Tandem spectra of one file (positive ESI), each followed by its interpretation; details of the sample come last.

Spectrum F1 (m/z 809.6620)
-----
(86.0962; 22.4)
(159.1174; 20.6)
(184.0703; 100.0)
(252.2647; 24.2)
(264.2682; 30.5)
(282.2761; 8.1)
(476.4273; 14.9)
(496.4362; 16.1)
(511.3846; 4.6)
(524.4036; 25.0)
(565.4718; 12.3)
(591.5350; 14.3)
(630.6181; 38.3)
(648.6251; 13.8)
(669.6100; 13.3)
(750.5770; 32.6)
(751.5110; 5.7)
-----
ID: Ion formula probably C47H90N2O6P+. It comes off at 7.1 min.
Fragment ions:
- 86.0962 C5H12N+
- 159.1174 C12H15+
- 264.2682 C18H34N+
- 511.3846 C25H56N2O6P+
- 524.4036 C27H59NO6P+
- 630.6181 C42H80NO2+
- 648.6251 C42H82NO3+
- 750.5770 C44H81NO6P+ (C3H9N lost)

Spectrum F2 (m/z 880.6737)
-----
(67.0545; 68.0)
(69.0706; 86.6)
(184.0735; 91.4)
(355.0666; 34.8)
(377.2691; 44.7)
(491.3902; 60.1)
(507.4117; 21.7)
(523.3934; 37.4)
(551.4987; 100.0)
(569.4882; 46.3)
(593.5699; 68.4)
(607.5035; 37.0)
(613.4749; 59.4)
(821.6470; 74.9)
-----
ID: Fragments with one fitting formula: 69.0706 C5H9+, 67.0545 C5H7+. It comes off at 7.2 min.

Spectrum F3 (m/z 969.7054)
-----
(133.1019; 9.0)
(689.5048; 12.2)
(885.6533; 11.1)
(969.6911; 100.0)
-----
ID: Ion formula probably C53H97N2O13+. It comes off at 7.4 min.
Fragment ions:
- 133.1019 C10H13+
- 885.6533 C52H89N2O9+ (CH8O4 lost)
- 969.6911 precursor

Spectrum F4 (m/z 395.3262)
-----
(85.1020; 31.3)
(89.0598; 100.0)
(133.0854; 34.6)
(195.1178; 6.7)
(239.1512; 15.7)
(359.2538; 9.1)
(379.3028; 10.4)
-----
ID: Fragments with one fitting formula: 89.0598 C4H9O2+, 85.1020 C6H13+. Often a marker: 89.0598 (polyethylene glycol unit); isomers are possible. It comes off at 8.3 min.

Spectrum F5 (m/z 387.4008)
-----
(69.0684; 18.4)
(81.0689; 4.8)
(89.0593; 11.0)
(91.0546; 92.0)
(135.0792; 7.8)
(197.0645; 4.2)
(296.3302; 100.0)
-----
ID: Ion formula probably C28H51+. Some main peaks are unassigned, so the spectrum may be mixed. It comes off at 9.0 min.

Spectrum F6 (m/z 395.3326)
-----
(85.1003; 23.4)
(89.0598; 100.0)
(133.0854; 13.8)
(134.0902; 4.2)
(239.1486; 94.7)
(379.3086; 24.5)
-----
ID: Fragments with one fitting formula: 89.0598 C4H9O2+, 85.1003 C6H13+. Often a marker: 89.0598 (polyethylene glycol unit); isomers are possible. It comes off at 12.1 min.

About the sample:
Mass spectrometer: 6560 Q-TOF LC/MS
Study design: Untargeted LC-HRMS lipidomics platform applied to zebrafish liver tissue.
Run type: pooled QC
Data set: Lipidomics of zebrafish liver tissues
Tags: lipidomics
Accession: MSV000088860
